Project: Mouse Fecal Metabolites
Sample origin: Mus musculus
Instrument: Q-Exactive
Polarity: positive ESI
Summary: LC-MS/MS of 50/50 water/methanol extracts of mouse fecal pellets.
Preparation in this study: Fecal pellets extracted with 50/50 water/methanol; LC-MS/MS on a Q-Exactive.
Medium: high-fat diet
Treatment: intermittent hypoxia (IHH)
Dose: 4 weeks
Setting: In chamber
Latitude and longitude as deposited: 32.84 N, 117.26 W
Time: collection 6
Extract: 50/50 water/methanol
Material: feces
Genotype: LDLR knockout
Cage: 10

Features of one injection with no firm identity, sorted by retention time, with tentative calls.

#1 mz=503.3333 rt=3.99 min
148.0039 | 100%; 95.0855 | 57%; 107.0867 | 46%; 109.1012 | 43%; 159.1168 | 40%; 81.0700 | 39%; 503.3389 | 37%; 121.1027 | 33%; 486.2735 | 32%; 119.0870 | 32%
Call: Ion formula C30H47O6+; adduct and structure open. A better scan would help confirm this.

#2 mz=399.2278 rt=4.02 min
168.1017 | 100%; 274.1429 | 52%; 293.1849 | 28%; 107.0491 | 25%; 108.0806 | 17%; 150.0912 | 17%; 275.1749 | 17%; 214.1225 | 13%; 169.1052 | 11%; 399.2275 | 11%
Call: C23H31N2O4+; most likely C23H30N2O4 as [M+H]+. No structure assigned. Confidence 0.83.
Peak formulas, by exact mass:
- 107.0491 = C7H7O+
- 108.0806 = C7H10N+
- 150.0912 = C9H12NO+
- 168.1017 = C9H14NO2+
- 214.1225 = C14H16NO+ loss of C9H15NO3
- 274.1429 = C16H20NO3+ loss of C7H11NO
- 275.1749 = C16H23N2O2+ loss of C7H8O2
- 293.1849 = C16H25N2O3+ loss of C7H6O
- 399.2275 = C23H31N2O4+ (precursor)

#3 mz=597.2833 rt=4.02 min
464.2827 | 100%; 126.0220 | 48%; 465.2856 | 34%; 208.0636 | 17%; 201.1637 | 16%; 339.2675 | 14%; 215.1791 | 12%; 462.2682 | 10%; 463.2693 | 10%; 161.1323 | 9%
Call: Likely Taurochenodeoxycholic acid 3-sulfate, CC(CCC(=O)NCCS(=O)(=O)O)C1CCC2C3C(O)CC4CC(OS(=O)(=O)O)CCC4(C)C3CCC12C or a close isomer (C26H45NO9S2, [M+NH4]+). Confidence 0.90.
Peak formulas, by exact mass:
- 126.0220 = C2H8NO3S+
- 161.1323 = C12H17+
- 201.1637 = C15H21+
- 208.0636 = C7H14NO4S+
- 215.1791 = C16H23+
- 339.2675 = C24H35O+
Candidates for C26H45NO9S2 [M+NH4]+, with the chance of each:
- Taurochenodeoxycholic acid 3-sulfate, CC(CCC(=O)NCCS(=O)(=O)O)C1CCC2C3C(O)CC4CC(OS(=O)(=O)O)CCC4(C)C3CCC12C, p=38%
- Taurochenodeoxycholic acid 7-sulfate, CC(CCC(=O)NCCS(=O)(=O)O)C1CCC2C3C(OS(=O)(=O)O)CC4CC(O)CCC4(C)C3CCC12C, p=12%
- taurodeoxycholic acid 3-sulfate, CC(CCC(=O)NCCS(=O)(=O)O)C1CCC2C3CCC4CC(OS(=O)(=O)O)CCC4(C)C3CC(O)C12C, p=9%
- other, p=41%

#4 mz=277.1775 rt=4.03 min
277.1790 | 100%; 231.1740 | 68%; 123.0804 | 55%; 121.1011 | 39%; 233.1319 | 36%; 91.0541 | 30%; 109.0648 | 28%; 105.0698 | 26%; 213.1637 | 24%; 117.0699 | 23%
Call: Low-mass fragments fit 121.1011 C9H13+.

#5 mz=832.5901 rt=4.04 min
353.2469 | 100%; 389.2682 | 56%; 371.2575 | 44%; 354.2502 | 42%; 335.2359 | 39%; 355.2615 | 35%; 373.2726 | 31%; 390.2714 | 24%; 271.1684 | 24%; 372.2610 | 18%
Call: Tentative composition C48H82NO10+. Confidence 0.52.
Peak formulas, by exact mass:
- 271.1684 = C18H23O2+
- 335.2359 = C24H31O+
- 353.2469 = C24H33O2+
- 355.2615 = C24H35O2+
- 371.2575 = C24H35O3+
- 373.2726 = C24H37O3+
- 389.2682 = C24H37O4+

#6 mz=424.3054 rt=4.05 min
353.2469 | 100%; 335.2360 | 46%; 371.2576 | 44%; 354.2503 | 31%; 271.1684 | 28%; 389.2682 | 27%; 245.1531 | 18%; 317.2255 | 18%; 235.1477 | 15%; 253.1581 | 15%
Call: Tentatively 7-Ketodeoxycholic acid, CC(CCC(=O)O)C1CCC2C3C(=O)CC4CC(O)CCC4(C)C3CC(O)C12C (C24H38O5, [M+NH4]+). Confidence 0.66.
Peak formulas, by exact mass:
- 335.2360 = C24H31O+ loss of H11NO4
- 353.2469 = C24H33O2+ loss of H9NO3
- 371.2576 = C24H35O3+ loss of 2 H2O + NH3
- 389.2682 = C24H37O4+ loss of H2O + NH3
Candidates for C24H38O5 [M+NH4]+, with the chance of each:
- 7-Ketodeoxycholic acid, CC(CCC(=O)O)C1CCC2C3C(=O)CC4CC(O)CCC4(C)C3CC(O)C12C, p=66%
- other, p=34%

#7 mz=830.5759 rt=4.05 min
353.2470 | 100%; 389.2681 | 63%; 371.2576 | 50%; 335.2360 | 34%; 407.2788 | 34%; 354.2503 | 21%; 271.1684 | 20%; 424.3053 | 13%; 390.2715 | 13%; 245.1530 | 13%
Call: Tentatively 3-alpha-7-beta-12-keto, CC(CCC(=O)O)C1CCC2C3C(O)CC4CC(O)CCC4(C)C3CC(=O)C12C (C24H38O5, [2M+NH4]+). Class: Steroids and steroid derivatives. Another ion of the same compound would help confirm this. Confidence 0.55.
Peak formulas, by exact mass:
- 245.1530 = C16H21O2+
- 271.1684 = C18H23O2+
- 335.2360 = C24H31O+
- 353.2470 = C24H33O2+
- 371.2576 = C24H35O3+
- 389.2681 = C24H37O4+
- 407.2788 = C24H39O5+
- 424.3053 = C24H42NO5+

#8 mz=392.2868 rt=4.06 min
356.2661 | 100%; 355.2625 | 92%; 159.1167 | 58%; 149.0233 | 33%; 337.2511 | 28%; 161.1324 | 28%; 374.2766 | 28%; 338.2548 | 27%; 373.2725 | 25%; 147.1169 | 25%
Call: C24H39O4+; most likely C24H38O4 as [M+H]+. No structure assigned. Class: Steroids and steroid derivatives. What was isolated is the M+1 isotope of that ion. Confidence 0.76.

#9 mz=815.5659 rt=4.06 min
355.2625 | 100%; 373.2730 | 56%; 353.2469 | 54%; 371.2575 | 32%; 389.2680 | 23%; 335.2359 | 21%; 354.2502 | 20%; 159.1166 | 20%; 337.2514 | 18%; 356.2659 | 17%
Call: Low-mass fragments fit 159.1166 C12H15+.

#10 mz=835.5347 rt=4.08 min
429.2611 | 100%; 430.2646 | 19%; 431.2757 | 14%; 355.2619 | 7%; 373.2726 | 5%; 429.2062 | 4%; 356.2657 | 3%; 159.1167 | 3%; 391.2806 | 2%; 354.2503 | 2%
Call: Tentative composition C48H76NaO10+. Confidence 0.85.

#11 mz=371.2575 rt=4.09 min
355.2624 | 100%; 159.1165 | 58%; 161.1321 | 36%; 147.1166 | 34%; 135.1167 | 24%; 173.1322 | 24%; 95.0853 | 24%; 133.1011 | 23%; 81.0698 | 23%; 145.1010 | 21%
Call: Ion formula C24H35O3+; adduct and structure open. Confidence 0.96.
Peak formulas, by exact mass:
- 81.0698 = C6H9+
- 95.0853 = C7H11+
- 133.1011 = C10H13+
- 135.1167 = C10H15+
- 145.1010 = C11H13+
- 147.1166 = C11H15+
- 159.1165 = C12H15+
- 161.1321 = C12H17+
- 173.1322 = C13H17+ loss of C11H18O3

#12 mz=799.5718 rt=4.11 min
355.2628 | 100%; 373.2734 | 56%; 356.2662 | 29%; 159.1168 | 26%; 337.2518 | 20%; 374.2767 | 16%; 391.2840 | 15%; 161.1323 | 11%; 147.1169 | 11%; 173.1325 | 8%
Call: Low-mass fragments fit 173.1325 C13H17+, 161.1323 C12H17+, 159.1168 C12H15+, 147.1169 C11H15+.

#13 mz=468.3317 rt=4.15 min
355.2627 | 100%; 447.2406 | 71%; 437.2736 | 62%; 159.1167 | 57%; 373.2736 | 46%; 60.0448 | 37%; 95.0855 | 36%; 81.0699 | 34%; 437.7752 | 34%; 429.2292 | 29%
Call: Tentative composition C26H46NO6+. A better scan would help confirm this. Confidence 0.77.
Peak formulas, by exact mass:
- 81.0699 = C6H9+
- 95.0855 = C7H11+
- 159.1167 = C12H15+
- 355.2627 = C24H35O2+ loss of C2H11NO4
- 373.2736 = C24H37O3+ loss of C2H9NO3

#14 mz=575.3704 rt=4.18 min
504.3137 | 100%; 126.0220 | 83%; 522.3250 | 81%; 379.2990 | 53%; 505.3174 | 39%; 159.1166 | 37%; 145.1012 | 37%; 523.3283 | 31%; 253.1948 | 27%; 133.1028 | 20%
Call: [M+NH4]+ of C29H51NO7S; a weak lead is CC(CCCC(C)C1CCC2C3C(O)CC4CC(O)CCC4(C)C3CC(O)C12C)C(=O)NCCS(=O)(=O)O or something close to it. Confidence 0.52.
Peak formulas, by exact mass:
- 126.0220 = C2H8NO3S+
- 145.1012 = C11H13+
- 159.1166 = C12H15+
- 253.1948 = C19H25+
- 504.3137 = C29H46NO4S+ loss of H9NO3
- 522.3250 = C29H48NO5S+ loss of 2 H2O + NH3
Candidates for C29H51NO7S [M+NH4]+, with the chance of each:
- CC(CCCC(C)C1CCC2C3C(O)CC4CC(O)CCC4(C)C3CC(O)C12C)C(=O)NCCS(=O)(=O)O, p=27%
- CC(CCCC(C)C1CCC2C3C(O)CC4CC(O)CC(O)C4(C)C3CCC12C)C(=O)NCCS(=O)(=O)O, p=3%
- other, p=70%

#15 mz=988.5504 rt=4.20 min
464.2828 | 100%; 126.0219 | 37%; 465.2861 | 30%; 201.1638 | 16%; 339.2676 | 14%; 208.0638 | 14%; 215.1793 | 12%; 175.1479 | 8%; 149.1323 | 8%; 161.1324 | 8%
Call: Low-mass fragments fit 161.1324 C12H17+, 149.1323 C11H17+.
